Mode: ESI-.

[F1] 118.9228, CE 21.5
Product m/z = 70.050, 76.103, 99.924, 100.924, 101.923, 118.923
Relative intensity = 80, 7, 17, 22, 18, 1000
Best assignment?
Reads as inorganic or metal-containing ion. This scan alone may not settle the call. (p = 0.78). It comes off at 0.4 min.

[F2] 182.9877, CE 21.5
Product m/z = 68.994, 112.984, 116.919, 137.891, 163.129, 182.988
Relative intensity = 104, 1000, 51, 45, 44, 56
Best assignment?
Reads as inorganic or metal-containing ion. This scan alone may not settle the call. (p = 0.78). It comes off at 0.4 min.

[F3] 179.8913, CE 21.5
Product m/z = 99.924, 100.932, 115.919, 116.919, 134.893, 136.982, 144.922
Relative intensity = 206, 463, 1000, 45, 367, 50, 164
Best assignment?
Reads as inorganic or metal-containing ion. (p = 0.80). It comes off at 0.4 min.

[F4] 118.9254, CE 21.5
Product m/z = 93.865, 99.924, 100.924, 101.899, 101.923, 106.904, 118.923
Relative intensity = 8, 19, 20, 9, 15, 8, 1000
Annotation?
Reads as inorganic or metal-containing ion. (p = 0.80). It comes off at 0.4 min.

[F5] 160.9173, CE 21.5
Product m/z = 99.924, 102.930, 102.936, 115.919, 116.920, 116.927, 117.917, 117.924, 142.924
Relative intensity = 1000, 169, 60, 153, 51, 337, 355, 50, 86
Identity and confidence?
Reads as inorganic or metal-containing ion. (p = 0.80) The spectrum may be mixed. It comes off at 0.4 min.

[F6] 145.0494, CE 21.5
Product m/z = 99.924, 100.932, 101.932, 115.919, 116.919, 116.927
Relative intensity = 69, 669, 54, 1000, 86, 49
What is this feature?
Reads as inorganic or metal-containing ion. (p = 0.80) The spectrum may be mixed. It comes off at 0.4 min.

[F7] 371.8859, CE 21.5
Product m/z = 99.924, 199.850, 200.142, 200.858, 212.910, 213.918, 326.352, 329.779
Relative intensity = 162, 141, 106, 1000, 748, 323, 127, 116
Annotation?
Reads as inorganic or metal-containing ion. (p = 0.80). It comes off at 0.4 min.

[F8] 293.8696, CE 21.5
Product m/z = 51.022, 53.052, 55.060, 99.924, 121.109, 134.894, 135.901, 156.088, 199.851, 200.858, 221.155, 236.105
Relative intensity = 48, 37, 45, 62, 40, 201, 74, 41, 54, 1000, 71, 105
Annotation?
Reads as inorganic or metal-containing ion. (p = 0.80). It comes off at 0.5 min.

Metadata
Organism or sample type: Solanum lycopersicum
Acquired on: Thermo Q Exactive Plus Orbitrap
Run details: extract: isopropanol/chloroform/methanol lipid extraction; method: C30 reversed phase, negative mode; treatment: hypoxia (48 h waterlogging); material: roots; strain: Moneymaker; chromatography: Reversed phase; Thermo Accucore C30 (150 x 2.1mm,2.6um)
Title: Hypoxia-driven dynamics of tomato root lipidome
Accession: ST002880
